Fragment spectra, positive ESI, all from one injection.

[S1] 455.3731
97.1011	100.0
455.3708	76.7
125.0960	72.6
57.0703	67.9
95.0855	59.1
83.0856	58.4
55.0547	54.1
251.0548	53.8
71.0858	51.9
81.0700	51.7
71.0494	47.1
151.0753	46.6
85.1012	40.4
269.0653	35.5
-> Best ion formula, uncertain: C27H51O5+. Eluted at 8.5 min.
Annotated peaks: 455.3708 C27H51O5+ (precursor); 151.0753 C9H11O2+; 125.0960 C8H13O+; 97.1011 C7H13+; 95.0855 C7H11+; 85.1012 C6H13+; 83.0856 C6H11+; 81.0700 C6H9+; 71.0858 C5H11+; 71.0494 C4H7O+; 57.0703 C4H9+; 55.0547 C4H7+

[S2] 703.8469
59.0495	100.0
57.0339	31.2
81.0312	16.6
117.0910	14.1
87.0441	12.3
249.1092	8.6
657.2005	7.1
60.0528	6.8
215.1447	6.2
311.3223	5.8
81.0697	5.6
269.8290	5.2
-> Low-mass fragments fit 117.0910 C6H13O2+, 87.0441 C4H7O2+, 81.0697 C6H9+, 59.0495 C3H7O+, 57.0339 C3H5O+. Formula: undetermined. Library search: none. Eluted at 9.3 min.

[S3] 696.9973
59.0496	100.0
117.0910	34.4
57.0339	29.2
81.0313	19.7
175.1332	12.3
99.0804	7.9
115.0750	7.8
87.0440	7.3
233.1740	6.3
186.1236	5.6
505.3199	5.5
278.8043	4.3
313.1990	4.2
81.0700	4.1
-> Low-mass fragments fit 117.0910 C6H13O2+, 115.0750 C6H11O2+, 99.0804 C6H11O+, 87.0440 C4H7O2+, 59.0496 C3H7O+, 57.0339 C3H5O+. Formula: undetermined. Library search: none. Eluted at 8.7 min.

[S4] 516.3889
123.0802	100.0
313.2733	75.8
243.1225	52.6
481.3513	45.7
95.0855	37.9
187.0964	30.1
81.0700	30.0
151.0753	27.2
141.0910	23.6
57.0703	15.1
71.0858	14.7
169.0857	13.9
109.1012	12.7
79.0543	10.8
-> Best ion formula, uncertain: C28H54NO7+. Eluted at 8.5 min.
Annotated peaks: 481.3513 C28H49O6+ (loss of H2O + NH3); 313.2733 C19H37O3+; 243.1225 C12H19O5+; 187.0964 C9H15O4+; 169.0857 C9H13O3+; 151.0753 C9H11O2+; 141.0910 C8H13O2+; 123.0802 C8H11O+; 109.1012 C8H13+; 95.0855 C7H11+; 81.0700 C6H9+; 79.0543 C6H7+; 71.0858 C5H11+; 57.0703 C4H9+

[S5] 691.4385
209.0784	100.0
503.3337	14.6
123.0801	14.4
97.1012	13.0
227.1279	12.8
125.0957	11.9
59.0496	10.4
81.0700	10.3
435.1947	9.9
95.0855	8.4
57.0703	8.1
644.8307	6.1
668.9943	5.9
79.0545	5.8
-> Ion C37H64NaO10+, likely [M+Na]+ of C37H64O10; structure open. Another ion of the same compound would help confirm this. Eluted at 8.9 min.
Annotated peaks: 503.3337 C28H48NaO6+; 227.1279 C12H19O4+; 209.0784 C9H14NaO4+; 125.0957 C8H13O+; 123.0801 C8H11O+; 97.1012 C7H13+; 95.0855 C7H11+; 81.0700 C6H9+; 79.0545 C6H7+; 59.0496 C3H7O+; 57.0703 C4H9+

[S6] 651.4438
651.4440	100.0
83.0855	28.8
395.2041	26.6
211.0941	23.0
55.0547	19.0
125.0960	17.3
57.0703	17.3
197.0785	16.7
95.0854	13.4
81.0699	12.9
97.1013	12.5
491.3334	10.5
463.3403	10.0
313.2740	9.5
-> Best ion formula, uncertain: C35H64NaO9+. Eluted at 8.8 min.
Annotated peaks: 651.4440 C35H64NaO9+ (precursor); 491.3334 C27H48NaO6+; 395.2041 C19H32NaO7+; 313.2740 C19H37O3+; 211.0941 C9H16NaO4+; 197.0785 C8H14NaO4+; 125.0960 C8H13O+; 97.1013 C7H13+; 95.0854 C7H11+; 83.0855 C6H11+; 81.0699 C6H9+; 57.0703 C4H9+; 55.0547 C4H7+

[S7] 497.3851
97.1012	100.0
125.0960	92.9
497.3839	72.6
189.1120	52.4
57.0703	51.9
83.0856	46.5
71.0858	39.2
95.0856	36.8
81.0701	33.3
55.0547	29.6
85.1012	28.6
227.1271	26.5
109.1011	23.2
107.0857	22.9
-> Low-mass fragments fit 125.0960 C8H13O+, 109.1011 C8H13+, 107.0857 C8H11+, 97.1012 C7H13+, 95.0856 C7H11+, 85.1012 C6H13+, 83.0856 C6H11+, 81.0701 C6H9+, 71.0858 C5H11+, 57.0703 C4H9+, 55.0547 C4H7+. Candidate ion formulas, none certain: C29H53O6+, score 0.45. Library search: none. Eluted at 8.7 min.

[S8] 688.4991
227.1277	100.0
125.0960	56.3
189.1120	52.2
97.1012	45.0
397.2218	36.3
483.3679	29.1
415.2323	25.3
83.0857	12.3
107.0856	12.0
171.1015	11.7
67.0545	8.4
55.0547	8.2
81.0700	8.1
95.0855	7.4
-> Best ion formula, uncertain: C37H70NO10+. Eluted at 8.9 min.
Annotated peaks: 483.3679 C28H51O6+; 415.2323 C21H35O8+; 227.1277 C12H19O4+; 189.1120 C9H17O4+; 171.1015 C9H15O3+; 125.0960 C8H13O+; 107.0856 C8H11+; 97.1012 C7H13+; 95.0855 C7H11+; 83.0857 C6H11+; 81.0700 C6H9+; 67.0545 C5H7+; 55.0547 C4H7+

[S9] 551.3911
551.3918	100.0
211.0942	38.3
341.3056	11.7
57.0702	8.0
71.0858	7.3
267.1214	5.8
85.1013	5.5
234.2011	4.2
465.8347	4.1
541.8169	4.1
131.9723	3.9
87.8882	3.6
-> Best ion formula, uncertain: C30H56NaO7+. Eluted at 8.9 min.
Annotated peaks: 551.3918 C30H56NaO7+ (precursor); 341.3056 C21H41O3+; 211.0942 C9H16NaO4+; 85.1013 C6H13+; 71.0858 C5H11+; 57.0702 C4H9+

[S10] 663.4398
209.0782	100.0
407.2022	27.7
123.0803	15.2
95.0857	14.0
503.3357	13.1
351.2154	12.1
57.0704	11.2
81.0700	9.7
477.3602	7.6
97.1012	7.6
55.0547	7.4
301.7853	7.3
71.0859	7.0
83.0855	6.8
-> Low-mass fragments fit 123.0803 C8H11O+, 97.1012 C7H13+, 95.0857 C7H11+, 83.0855 C6H11+, 81.0700 C6H9+, 71.0859 C5H11+, 57.0704 C4H9+, 55.0547 C4H7+. Formula: undetermined. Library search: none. Eluted at 9.0 min.

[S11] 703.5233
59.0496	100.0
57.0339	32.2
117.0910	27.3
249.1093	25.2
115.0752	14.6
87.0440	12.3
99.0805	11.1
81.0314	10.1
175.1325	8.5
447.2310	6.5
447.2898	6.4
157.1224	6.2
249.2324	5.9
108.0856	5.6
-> Low-mass fragments fit 157.1224 C9H17O2+, 117.0910 C6H13O2+, 115.0752 C6H11O2+, 99.0805 C6H11O+, 87.0440 C4H7O2+, 59.0496 C3H7O+, 57.0339 C3H5O+. Formula: undetermined. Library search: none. Eluted at 9.2 min.

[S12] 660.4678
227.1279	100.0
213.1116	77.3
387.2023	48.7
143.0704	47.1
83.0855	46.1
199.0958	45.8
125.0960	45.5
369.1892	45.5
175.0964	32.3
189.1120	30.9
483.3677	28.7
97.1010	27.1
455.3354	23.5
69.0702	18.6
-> Best ion formula, uncertain: C35H66NO10+. Eluted at 8.6 min.
Annotated peaks: 483.3677 C28H51O6+; 455.3354 C26H47O6+; 387.2023 C19H31O8+; 227.1279 C12H19O4+; 213.1116 C11H17O4+; 199.0958 C10H15O4+; 189.1120 C9H17O4+; 175.0964 C8H15O4+; 143.0704 C7H11O3+; 125.0960 C8H13O+; 97.1010 C7H13+; 83.0855 C6H11+; 69.0702 C5H9+

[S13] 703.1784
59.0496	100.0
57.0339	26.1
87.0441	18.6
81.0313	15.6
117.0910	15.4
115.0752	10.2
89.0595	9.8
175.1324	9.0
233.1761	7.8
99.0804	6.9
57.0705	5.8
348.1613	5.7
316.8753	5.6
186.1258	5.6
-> Low-mass fragments fit 117.0910 C6H13O2+, 115.0752 C6H11O2+, 99.0804 C6H11O+, 89.0595 C4H9O2+, 87.0441 C4H7O2+, 59.0496 C3H7O+, 57.0339 C3H5O+. Formula: undetermined. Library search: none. Eluted at 8.8 min.

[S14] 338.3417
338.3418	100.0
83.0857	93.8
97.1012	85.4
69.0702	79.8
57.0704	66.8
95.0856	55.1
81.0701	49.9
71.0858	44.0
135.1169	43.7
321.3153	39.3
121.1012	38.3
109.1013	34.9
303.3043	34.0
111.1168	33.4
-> Ion C22H44NO+, likely [M+H]+ of C22H43NO; structure open. Eluted at 9.1 min.
Annotated peaks: 338.3418 C22H44NO+ (precursor); 321.3153 C22H41O+ (loss of NH3); 303.3043 C22H39+ (loss of H2O + NH3); 135.1169 C10H15+; 121.1012 C9H13+; 111.1168 C8H15+; 109.1013 C8H13+; 97.1012 C7H13+; 95.0856 C7H11+; 83.0857 C6H11+; 81.0701 C6H9+; 71.0858 C5H11+; 69.0702 C5H9+; 57.0704 C4H9+

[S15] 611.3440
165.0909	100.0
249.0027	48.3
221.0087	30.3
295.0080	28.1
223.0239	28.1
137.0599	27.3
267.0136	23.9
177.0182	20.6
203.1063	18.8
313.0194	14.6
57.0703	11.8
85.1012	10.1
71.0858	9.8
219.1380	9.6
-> Low-mass fragments fit 137.0599 C8H9O2+, 85.1012 C6H13+, 71.0858 C5H11+, 57.0703 C4H9+. Candidate ion formulas, none certain: C32H51O11+, score 0.21. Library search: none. Eluted at 9.1 min.

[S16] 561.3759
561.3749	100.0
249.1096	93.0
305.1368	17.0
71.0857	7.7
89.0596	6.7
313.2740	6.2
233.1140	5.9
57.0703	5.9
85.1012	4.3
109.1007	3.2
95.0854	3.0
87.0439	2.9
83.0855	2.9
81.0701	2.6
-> Best ion formula, uncertain: C31H54NaO7+. Eluted at 8.8 min.
Annotated peaks: 561.3749 C31H54NaO7+ (precursor); 313.2740 C19H37O3+; 305.1368 C15H22NaO5+; 249.1096 C12H18NaO4+; 233.1140 C12H18NaO3+; 85.1012 C6H13+; 71.0857 C5H11+; 57.0703 C4H9+

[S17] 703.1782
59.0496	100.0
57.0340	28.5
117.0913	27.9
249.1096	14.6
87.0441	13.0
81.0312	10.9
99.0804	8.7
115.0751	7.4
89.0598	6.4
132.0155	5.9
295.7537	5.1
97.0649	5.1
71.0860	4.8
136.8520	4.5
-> Candidate ion formulas, none certain: C38H32NaO12+, score 0.63. If right, neutral C38H32O12, [M+Na]+. If C38H32NaO12+: fragment formulas: 249.1096 C12H18NaO4+, 117.0913 C6H13O2+, 115.0751 C6H11O2+, 99.0804 C6H11O+, 97.0649 C6H9O+, 89.0598 C4H9O2+, 87.0441 C4H7O2+, 81.0312 C3H6NaO+, 71.0860 C5H11+, 59.0496 C3H7O+, 57.0340 C3H5O+. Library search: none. Eluted at 9.2 min.

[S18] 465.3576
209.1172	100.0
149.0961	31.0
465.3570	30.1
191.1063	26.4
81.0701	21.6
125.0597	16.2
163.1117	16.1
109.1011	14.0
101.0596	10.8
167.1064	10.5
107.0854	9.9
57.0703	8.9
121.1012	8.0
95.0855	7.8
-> Ion C28H49O5+, likely [M+H]+ of C28H48O5; structure open. A better scan would help confirm this. Eluted at 8.8 min.
Annotated peaks: 465.3570 C28H49O5+ (precursor); 209.1172 C12H17O3+; 191.1063 C12H15O2+; 167.1064 C10H15O2+; 163.1117 C11H15O+; 149.0961 C10H13O+; 125.0597 C7H9O2+; 121.1012 C9H13+; 109.1011 C8H13+; 107.0854 C8H11+; 101.0596 C5H9O2+; 95.0855 C7H11+; 81.0701 C6H9+; 57.0703 C4H9+

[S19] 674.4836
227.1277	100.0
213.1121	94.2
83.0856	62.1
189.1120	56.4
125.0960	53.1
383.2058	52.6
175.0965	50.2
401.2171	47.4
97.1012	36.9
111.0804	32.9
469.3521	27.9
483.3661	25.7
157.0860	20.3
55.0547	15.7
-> Best ion formula, uncertain: C36H68NO10+. Eluted at 8.8 min.
Annotated peaks: 483.3661 C28H51O6+; 469.3521 C27H49O6+; 401.2171 C20H33O8+; 227.1277 C12H19O4+; 213.1121 C11H17O4+; 189.1120 C9H17O4+; 175.0965 C8H15O4+; 157.0860 C8H13O3+; 125.0960 C8H13O+; 111.0804 C7H11O+; 97.1012 C7H13+; 83.0856 C6H11+; 55.0547 C4H7+

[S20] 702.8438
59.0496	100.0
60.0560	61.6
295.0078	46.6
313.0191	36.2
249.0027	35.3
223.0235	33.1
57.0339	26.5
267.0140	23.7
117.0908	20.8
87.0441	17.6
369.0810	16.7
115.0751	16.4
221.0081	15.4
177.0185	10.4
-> Low-mass fragments fit 117.0908 C6H13O2+, 115.0751 C6H11O2+, 87.0441 C4H7O2+, 59.0496 C3H7O+, 57.0339 C3H5O+. Formula: undetermined. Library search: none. Eluted at 9.0 min.

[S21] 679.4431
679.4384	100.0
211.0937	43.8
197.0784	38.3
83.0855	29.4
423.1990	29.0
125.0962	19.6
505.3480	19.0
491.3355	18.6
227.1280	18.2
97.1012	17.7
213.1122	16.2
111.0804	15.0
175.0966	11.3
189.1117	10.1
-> Low-mass fragments fit 125.0962 C8H13O+, 111.0804 C7H11O+, 97.1012 C7H13+, 83.0855 C6H11+. Formula: undetermined. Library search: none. Eluted at 8.7 min.

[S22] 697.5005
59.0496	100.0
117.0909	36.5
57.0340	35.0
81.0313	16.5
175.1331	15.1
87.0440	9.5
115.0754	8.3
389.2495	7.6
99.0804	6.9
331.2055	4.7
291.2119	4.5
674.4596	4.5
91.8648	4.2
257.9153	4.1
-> Low-mass fragments fit 117.0909 C6H13O2+, 115.0754 C6H11O2+, 99.0804 C6H11O+, 87.0440 C4H7O2+, 59.0496 C3H7O+, 57.0340 C3H5O+. Candidate ion formulas, none certain: C41H70NaO7+, score 0.25. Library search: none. Eluted at 8.7 min.

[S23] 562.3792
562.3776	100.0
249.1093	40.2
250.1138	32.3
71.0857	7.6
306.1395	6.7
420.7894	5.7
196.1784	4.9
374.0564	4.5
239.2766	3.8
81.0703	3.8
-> Low-mass fragments fit 81.0703 C6H9+, 71.0857 C5H11+. Formula: undetermined. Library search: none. Eluted at 8.8 min.

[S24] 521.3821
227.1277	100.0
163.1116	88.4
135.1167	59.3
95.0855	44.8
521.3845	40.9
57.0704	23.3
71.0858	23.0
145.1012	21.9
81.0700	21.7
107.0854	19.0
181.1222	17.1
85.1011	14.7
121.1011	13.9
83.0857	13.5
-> Best ion formula, uncertain: C31H53O6+. Eluted at 8.8 min.
Annotated peaks: 521.3845 C31H53O6+ (precursor); 227.1277 C12H19O4+; 181.1222 C11H17O2+; 163.1116 C11H15O+; 145.1012 C11H13+; 135.1167 C10H15+; 121.1011 C9H13+; 107.0854 C8H11+; 95.0855 C7H11+; 85.1011 C6H13+; 83.0857 C6H11+; 81.0700 C6H9+; 71.0858 C5H11+; 57.0704 C4H9+

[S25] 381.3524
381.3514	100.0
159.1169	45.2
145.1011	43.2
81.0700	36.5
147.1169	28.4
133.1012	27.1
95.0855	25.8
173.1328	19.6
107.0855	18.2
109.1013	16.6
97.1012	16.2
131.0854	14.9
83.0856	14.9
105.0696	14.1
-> Ion C28H45+, likely [M+H-2H2O]+ of C28H48O2; structure open. Eluted at 8.9 min.
Annotated peaks: 381.3514 C28H45+ (precursor); 173.1328 C13H17+; 159.1169 C12H15+; 147.1169 C11H15+; 145.1011 C11H13+; 133.1012 C10H13+; 131.0854 C10H11+; 109.1013 C8H13+; 107.0855 C8H11+; 105.0696 C8H9+; 97.1012 C7H13+; 95.0855 C7H11+; 83.0856 C6H11+; 81.0700 C6H9+

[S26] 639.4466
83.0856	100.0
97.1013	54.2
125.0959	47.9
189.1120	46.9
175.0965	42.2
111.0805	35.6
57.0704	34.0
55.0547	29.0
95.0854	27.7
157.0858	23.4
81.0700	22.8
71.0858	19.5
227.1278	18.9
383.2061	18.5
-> Best ion formula, uncertain: C36H63O9+. Eluted at 8.8 min.
Annotated peaks: 383.2061 C20H31O7+; 227.1278 C12H19O4+; 189.1120 C9H17O4+; 175.0965 C8H15O4+; 157.0858 C8H13O3+; 125.0959 C8H13O+; 111.0805 C7H11O+; 97.1013 C7H13+; 95.0854 C7H11+; 83.0856 C6H11+; 81.0700 C6H9+; 71.0858 C5H11+; 57.0704 C4H9+; 55.0547 C4H7+

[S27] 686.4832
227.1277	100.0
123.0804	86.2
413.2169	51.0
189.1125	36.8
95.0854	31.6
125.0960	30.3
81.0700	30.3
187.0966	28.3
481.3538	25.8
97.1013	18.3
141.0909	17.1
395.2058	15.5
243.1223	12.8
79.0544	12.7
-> Best ion formula, uncertain: C37H68NO10+. Eluted at 8.9 min.
Annotated peaks: 413.2169 C21H33O8+; 243.1223 C12H19O5+; 227.1277 C12H19O4+; 189.1125 C9H17O4+; 187.0966 C9H15O4+; 141.0909 C8H13O2+; 125.0960 C8H13O+; 123.0804 C8H11O+; 97.1013 C7H13+; 95.0854 C7H11+; 81.0700 C6H9+; 79.0544 C6H7+

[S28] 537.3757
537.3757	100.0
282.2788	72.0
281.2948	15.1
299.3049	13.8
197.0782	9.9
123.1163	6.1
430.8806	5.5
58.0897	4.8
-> Low-mass fragments fit 123.1163 C9H15+. Formula: undetermined. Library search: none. Eluted at 8.8 min.

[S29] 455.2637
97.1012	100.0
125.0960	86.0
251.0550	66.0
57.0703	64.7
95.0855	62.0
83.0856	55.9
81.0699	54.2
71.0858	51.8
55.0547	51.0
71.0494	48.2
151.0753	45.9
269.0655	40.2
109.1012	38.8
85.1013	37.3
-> Best ion formula, uncertain: C24H39O8+. Eluted at 8.5 min.
Annotated peaks: 269.0655 C12H13O7+; 151.0753 C9H11O2+; 125.0960 C8H13O+; 109.1012 C8H13+; 97.1012 C7H13+; 95.0855 C7H11+; 85.1013 C6H13+; 83.0856 C6H11+; 81.0699 C6H9+; 71.0858 C5H11+; 71.0494 C4H7O+; 57.0703 C4H9+; 55.0547 C4H7+

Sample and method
Source given for the study: environmental samples
MS platform: Q Exactive
Method: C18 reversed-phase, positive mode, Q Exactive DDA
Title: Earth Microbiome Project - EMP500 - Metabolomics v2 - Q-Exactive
